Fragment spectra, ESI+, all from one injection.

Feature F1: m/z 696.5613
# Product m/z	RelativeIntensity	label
679.531	100	C38H71N4O6+ loss of NH3
678.618	3
661.531	5	C38H69N4O5+ loss of H2O + NH3
660.604	3
651.539	8	C37H71N4O5+ loss of CH3NO
580.470	9	C33H62N3O5+
566.449	22	C32H60N3O5+
548.440	4
467.377	9
466.397	3
449.372	41
421.381	20	C26H49N2O2+
344.254	7	C17H34N3O4+
231.170	46	C11H23N2O3+
213.162	4
185.164	3
86.098	15
72.082	3
Assignment: C38H74N5O6+; most likely C38H70N4O6 as [M+NH4]+. No structure assigned. (p = 0.88). RT 9.8 min.

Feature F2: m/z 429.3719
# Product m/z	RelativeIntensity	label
429.372	100	C29H49O2+ (precursor)
411.361	15	C29H47O+ loss of H2O
393.351	10	C29H45+ loss of 2 H2O
253.196	2
185.135	2
175.112	6	C12H15O+
173.135	2
163.112	2	C11H15O+
159.116	4	C12H15+
157.102	3	C12H13+
147.117	2	C11H15+
145.102	2	C11H13+
121.102	2	C9H13+
109.101	3	C8H13+
107.085	2	C8H11+
95.086	4	C7H11+
81.071	5	C6H9+
69.072	2
Assignment: Tentatively CCC(CCC(C)C1CCC2C3C(=O)C=C4CC(O)CCC4(C)C3CCC12C)C(C)C or a related isomer (C29H48O2, [M+H]+). Class: Steroids and steroid derivatives. (p = 0.50). RT 9.8 min.
Possible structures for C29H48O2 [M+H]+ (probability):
CCC(CCC(C)C1CCC2C3C(=O)C=C4CC(O)CCC4(C)C3CCC12C)C(C)C: 0.24
6alpha-hydroxystigmast-4-en-3-one, CCC(CCC(C)C1CCC2C3CC(O)C4=CC(=O)CCC4(C)C3CCC12C)C(C)C: 0.10
CCC(CCC(C)C1CCC2C3C(C=O)=C4CC(O)CCC4(C)C3CCC12C)C(C)C: 0.05
other: 0.61

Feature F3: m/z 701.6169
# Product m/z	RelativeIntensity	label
701.615	35	C44H81N2O4+ (precursor)
683.605	27	C44H79N2O3+ loss of H2O
666.591	6
665.594	100	C44H77N2O2+ loss of 2 H2O
401.352	47	C26H45N2O+
384.325	54	C26H42NO+
367.297	3
355.299	8
131.085	3
117.069	2
105.070	3
Assignment: Tentatively CCCCCCC(O)CCCCCCCCCCC(=O)NCc1cccc(CNC(=O)CCCCCCCCCCC(O)CCCCCC)c1 or a related isomer (C44H80N2O4, [M+H]+). Class: Fatty Acyls. (p = 0.55). RT 9.7 min.
Possible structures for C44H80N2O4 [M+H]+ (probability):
CCCCCCC(O)CCCCCCCCCCC(=O)NCc1cccc(CNC(=O)CCCCCCCCCCC(O)CCCCCC)c1: 0.55
CCCCCCC(O)CCCCCCCCCCC(=O)NCc1ccc(CNC(=O)CCCCCCCCCCC(O)CCCCCC)cc1: 0.05
other: 0.40

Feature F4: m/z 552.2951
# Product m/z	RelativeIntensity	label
552.298	100	C32H42NO7+ (precursor)
343.155	39	C20H23O5+
325.135	19
307.126	12
270.234	16
265.131	23
239.108	18	C16H15O2+
223.133	14	C13H19O3+
193.085	20	C11H13O3+
163.075	95	C10H11O2+
159.082	16	C11H11O+
147.079	56
145.064	23	C10H9O+
133.064	54	C9H9O+
121.065	20	C8H9O+
107.047	39
105.068	25
81.073	13
Assignment: Ion formula probably C32H42NO7+. (p = 0.80). RT 9.7 min.

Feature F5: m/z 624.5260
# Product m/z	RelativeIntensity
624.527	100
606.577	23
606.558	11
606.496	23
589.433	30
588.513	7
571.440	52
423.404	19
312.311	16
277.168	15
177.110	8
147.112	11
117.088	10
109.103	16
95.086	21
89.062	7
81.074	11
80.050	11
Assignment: By mass alone: 95.086 C7H11+, 80.050 C5H6N+. RT 9.7 min.

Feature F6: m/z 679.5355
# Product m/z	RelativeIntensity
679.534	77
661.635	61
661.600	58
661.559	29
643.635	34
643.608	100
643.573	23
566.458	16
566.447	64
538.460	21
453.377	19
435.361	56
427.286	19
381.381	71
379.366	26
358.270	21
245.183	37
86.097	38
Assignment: Ion formula probably C38H71N4O6+. This scan alone may not settle the call. RT 9.6 min.

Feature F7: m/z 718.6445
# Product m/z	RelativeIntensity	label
701.617	44	C44H81N2O4+ loss of NH3
683.604	22	C44H79N2O3+ loss of H2O + NH3
666.591	3
665.595	100	C44H77N2O2+ loss of 2 H2O + NH3
401.352	33	C26H45N2O+
384.326	40	C26H42NO+
367.300	2
355.302	5	C25H39O+
Assignment: C44H84N3O4+; most likely C44H80N2O4 as [M+NH4]+. No structure assigned. (p = 0.72). RT 9.7 min.
Possible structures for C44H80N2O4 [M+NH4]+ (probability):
CCCCCCC(O)CCCCCCCCCCC(=O)NCc1cccc(CNC(=O)CCCCCCCCCCC(O)CCCCCC)c1: 0.30
CCCCCCC(O)CCCCCCCCCCC(=O)NCc1ccc(CNC(=O)CCCCCCCCCCC(O)CCCCCC)cc1: 0.08
other: 0.62

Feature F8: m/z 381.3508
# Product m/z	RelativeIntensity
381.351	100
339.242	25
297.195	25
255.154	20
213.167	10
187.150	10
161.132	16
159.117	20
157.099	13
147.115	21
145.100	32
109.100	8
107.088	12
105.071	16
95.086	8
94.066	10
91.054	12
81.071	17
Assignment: Ion formula probably C28H45+. RT 9.6 min.

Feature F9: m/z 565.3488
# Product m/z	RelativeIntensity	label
565.347	100	C33H50NaO6+ (precursor)
375.252	59
151.112	14	C10H15O+
123.117	7	C9H15+
109.100	1
109.066	2
95.049	3	C6H7O+
81.070	3	C6H9+
Assignment: C33H50NaO6+; most likely C33H50O6 as [M+Na]+. No structure assigned. This ion alone may not settle the call. (p = 0.81). RT 9.6 min.

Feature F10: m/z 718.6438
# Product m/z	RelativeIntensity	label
701.615	43	C44H81N2O4+ loss of NH3
683.603	20	C44H79N2O3+ loss of H2O + NH3
666.593	3
665.593	100	C44H77N2O2+ loss of 2 H2O + NH3
401.349	35
384.323	43
367.296	2
355.297	6
Assignment: C44H84N3O4+; most likely C44H80N2O4 as [M+NH4]+. No structure assigned. (p = 0.72). RT 9.7 min.
Possible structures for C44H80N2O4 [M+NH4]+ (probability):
CCCCCCC(O)CCCCCCCCCCC(=O)NCc1cccc(CNC(=O)CCCCCCCCCCC(O)CCCCCC)c1: 0.30
CCCCCCC(O)CCCCCCCCCCC(=O)NCc1ccc(CNC(=O)CCCCCCCCCCC(O)CCCCCC)cc1: 0.08
other: 0.62

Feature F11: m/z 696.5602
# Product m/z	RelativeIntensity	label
696.557	19	C38H74N5O6+ (precursor)
679.614	13
679.564	16
679.527	100
679.501	24
678.587	35
660.564	14
651.552	16
566.452	58
538.451	15
453.370	29	C26H49N2O4+
435.359	50	C26H47N2O3+
407.360	30
358.269	13	C18H36N3O4+
245.183	63
227.177	18
199.181	15	C11H23N2O+
86.098	31	C5H12N+
Assignment: Ion formula probably C38H74N5O6+. (p = 0.70). RT 9.6 min.
Possible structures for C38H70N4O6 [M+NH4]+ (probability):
CCCCCCCCCCCC1CC(=O)NC(CC(C)C)C(=O)NC(CC(C)C)C(=O)NC(CC(C)C)C(=O)NC(CC(C)C)C(=O)O1 (in silico): 0.11
other: 0.89

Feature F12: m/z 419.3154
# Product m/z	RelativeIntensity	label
402.333	12
275.167	5
149.023	100	C8H5O3+
129.061	3
127.149	8	C9H19+
121.026	5
85.101	14	C6H13+
71.086	16	C5H11+
57.073	9
46.067	2
43.058	8
41.038	2
Assignment: Likely Diisononyl phthalate, CC(C)CCCCCCOC(=O)c1ccccc1C(=O)OCCCCCCC(C)C or a close isomer (C26H42O4, [M+H]+). Class: Benzene and substituted derivatives. (p = 0.74). RT 9.7 min.
Possible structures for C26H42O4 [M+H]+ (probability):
Diisononyl phthalate, CC(C)CCCCCCOC(=O)c1ccccc1C(=O)OCCCCCCC(C)C: 0.74
Bis(3,5,5-trimethylhexyl) phthalate, CC(CCOC(=O)c1ccccc1C(=O)OCCC(C)CC(C)(C)C)CC(C)(C)C: 0.08
other: 0.18

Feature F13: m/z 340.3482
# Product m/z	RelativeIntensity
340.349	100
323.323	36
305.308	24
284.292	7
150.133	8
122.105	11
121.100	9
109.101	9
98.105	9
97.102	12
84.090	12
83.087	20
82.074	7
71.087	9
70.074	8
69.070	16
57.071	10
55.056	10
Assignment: Ion formula probably C22H44NO+. The selected precursor is its M+2 isotope peak. RT 9.8 min.

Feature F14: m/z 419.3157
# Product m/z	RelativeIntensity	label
275.174	4
149.024	100	C8H5O3+
127.150	15
95.087	3
85.101	25	C6H13+
71.088	35
57.073	10
43.059	6
41.043	3
Assignment: Tentatively Diisononyl phthalate, CC(C)CCCCCCOC(=O)c1ccccc1C(=O)OCCCCCCC(C)C or a related isomer (C26H42O4, [M+H]+). Class: Benzene and substituted derivatives. This scan alone may not settle the call. (p = 0.54). RT 9.7 min.
Possible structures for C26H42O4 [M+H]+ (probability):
Diisononyl phthalate, CC(C)CCCCCCOC(=O)c1ccccc1C(=O)OCCCCCCC(C)C: 0.54
Bis(3,5,5-trimethylhexyl) phthalate, CC(CCOC(=O)c1ccccc1C(=O)OCCC(C)CC(C)(C)C)CC(C)(C)C: 0.05
bis(2,4-dimethylheptyl) benzene-1,2-dicarboxylate, CCCC(C)CC(C)COC(=O)c1ccccc1C(=O)OCC(C)CC(C)CCC: 0.03
other: 0.38

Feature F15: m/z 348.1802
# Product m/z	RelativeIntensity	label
181.085	35	C10H13O3+
163.078	26
159.075	2
145.064	19	C10H9O+
133.065	100	C9H9O+
121.068	22
119.085	6	C9H11+
119.047	10
115.052	6
109.074	4
107.086	4
107.051	27
105.070	36	C8H9+
91.053	7	C7H7+
77.042	6
Assignment: C19H26NO5+; most likely C19H22O5 as [M+NH4]+. No structure assigned. (p = 0.73). RT 9.6 min.
Possible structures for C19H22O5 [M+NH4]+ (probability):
OCC(O)COc1ccc(Cc2ccc(OCC3CO3)cc2)cc1: 0.13
OCC(O)COc1ccccc1Cc1ccccc1OCC1CO1: 0.06
OCC(O)COc1ccccc1Cc1ccc(OCC2CO2)cc1: 0.05
other: 0.76

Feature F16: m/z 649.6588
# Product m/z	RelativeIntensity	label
649.656	3	C42H85N2O2+ (precursor)
338.340	50	C22H44NO+
321.315	13	C22H41O+
312.325	100	C20H42NO+
303.305	8	C22H39+
97.102	2
Assignment: Ion formula probably C42H85N2O2+. (p = 0.62). RT 9.8 min.

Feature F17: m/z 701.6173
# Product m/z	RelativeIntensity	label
701.615	33	C44H81N2O4+ (precursor)
683.607	25	C44H79N2O3+ loss of H2O
666.595	13
665.593	100	C44H77N2O2+ loss of 2 H2O
401.352	43	C26H45N2O+
384.325	55	C26H42NO+
367.297	3
355.297	7
131.086	3
105.070	3
Assignment: Tentatively CCCCCCC(O)CCCCCCCCCCC(=O)NCc1cccc(CNC(=O)CCCCCCCCCCC(O)CCCCCC)c1 or a related isomer (C44H80N2O4, [M+H]+). Class: Fatty Acyls. (p = 0.55). RT 9.6 min.
Possible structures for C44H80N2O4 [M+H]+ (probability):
CCCCCCC(O)CCCCCCCCCCC(=O)NCc1cccc(CNC(=O)CCCCCCCCCCC(O)CCCCCC)c1: 0.55
CCCCCCC(O)CCCCCCCCCCC(=O)NCc1ccc(CNC(=O)CCCCCCCCCCC(O)CCCCCC)cc1: 0.05
other: 0.40

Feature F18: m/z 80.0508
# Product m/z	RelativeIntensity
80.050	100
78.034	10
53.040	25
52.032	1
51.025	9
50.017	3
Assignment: Losses from the precursor: HCN to 53.040. By mass alone: 78.034 C5H4N+. RT 9.6 min.

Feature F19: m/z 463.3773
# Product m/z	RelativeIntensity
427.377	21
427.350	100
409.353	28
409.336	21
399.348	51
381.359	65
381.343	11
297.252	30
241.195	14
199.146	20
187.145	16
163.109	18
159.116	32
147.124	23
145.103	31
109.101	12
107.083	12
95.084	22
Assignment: Ion formula probably C29H51O4+. RT 9.7 min.

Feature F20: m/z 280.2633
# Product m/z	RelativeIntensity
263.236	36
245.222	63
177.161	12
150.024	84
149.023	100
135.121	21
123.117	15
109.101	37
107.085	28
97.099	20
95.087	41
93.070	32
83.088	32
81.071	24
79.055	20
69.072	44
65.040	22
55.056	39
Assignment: Ion formula probably C18H34NO+. Much of the strong signal is not assigned to this ion. RT 9.6 min.

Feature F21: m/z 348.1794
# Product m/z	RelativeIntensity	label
181.081	10
163.077	46	C10H11O2+
159.082	7	C11H11O+
147.081	3
145.063	10
133.064	100	C9H9O+
121.065	12	C8H9O+
119.084	6	C9H11+
107.050	26	C7H7O+
105.070	27	C8H9+
91.057	8
87.045	6	C4H7O2+
79.055	5	C6H7+
77.040	6	C6H5+
Assignment: C19H26NO5+; most likely C19H22O5 as [M+NH4]+. No structure assigned. (p = 0.74). RT 9.6 min.
Possible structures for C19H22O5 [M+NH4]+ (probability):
OCC(O)COc1ccc(Cc2ccc(OCC3CO3)cc2)cc1: 0.13
OCC(O)COc1ccccc1Cc1ccccc1OCC1CO1: 0.06
OCC(O)COc1ccccc1Cc1ccc(OCC2CO2)cc1: 0.05
other: 0.76

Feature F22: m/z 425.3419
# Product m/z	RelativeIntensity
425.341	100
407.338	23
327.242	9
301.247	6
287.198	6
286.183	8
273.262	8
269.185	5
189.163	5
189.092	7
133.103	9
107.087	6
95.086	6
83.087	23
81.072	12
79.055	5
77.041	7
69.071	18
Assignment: Ion formula probably C29H45O2+. RT 9.8 min.

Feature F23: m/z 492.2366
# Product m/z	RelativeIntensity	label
492.237	100	C29H34NO6+ (precursor)
325.142	23	C20H21O4+
307.132	17	C20H19O3+
295.126	12
277.119	15
267.097	9
265.123	12	C18H17O2+
251.099	10
189.089	15	C12H13O2+
163.074	61	C10H11O2+
159.081	10	C11H11O+
147.078	16
145.064	27	C10H9O+
133.066	49	C9H9O+
131.049	7	C9H7O+
121.064	18	C8H9O+
107.048	37	C7H7O+
105.070	24	C8H9+
Assignment: C29H34NO6+; most likely C29H30O6 as [M+NH4]+. No structure assigned. (p = 0.94). RT 9.6 min.
Possible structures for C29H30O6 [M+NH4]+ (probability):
c1ccc(OCC2CO2)c(Cc2cccc(Cc3ccccc3OCC3CO3)c2OCC2CO2)c1: 0.09
CC(c1ccc(OCC2CO2)cc1)(c1ccc(OCC2CO2)cc1)c1ccc(OCC2CO2)cc1: 0.06
c1cc(OCC2CO2)ccc1Cc1ccc(Cc2ccc(OCC3CO3)cc2)c(OCC2CO2)c1: 0.04
other: 0.81

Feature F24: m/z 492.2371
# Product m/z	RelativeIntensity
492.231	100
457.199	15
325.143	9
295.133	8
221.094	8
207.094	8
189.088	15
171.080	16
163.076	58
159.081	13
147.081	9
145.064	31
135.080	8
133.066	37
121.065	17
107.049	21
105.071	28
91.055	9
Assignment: Losses from the precursor: H2O + NH3 to 457.199. By mass alone: 105.071 C8H9+, 91.055 C7H7+. Often a marker: 91.055 (benzyl or tropylium); isomers are possible. RT 9.6 min.

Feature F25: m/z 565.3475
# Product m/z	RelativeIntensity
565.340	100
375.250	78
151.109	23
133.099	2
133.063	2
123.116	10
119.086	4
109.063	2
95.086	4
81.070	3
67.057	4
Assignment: Ranked ion formulas (unconfirmed): C26H55NaO9P+ 0.10. By mass alone: 119.086 C9H11+. RT 9.6 min.

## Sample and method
Source given for the study: unidentified soil organisms
Mass spectrometer: TripleTOF 5600
Sample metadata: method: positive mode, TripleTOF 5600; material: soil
Project: Nitrogen deposition soil samples
Keywords: untargeted soil metabolomics
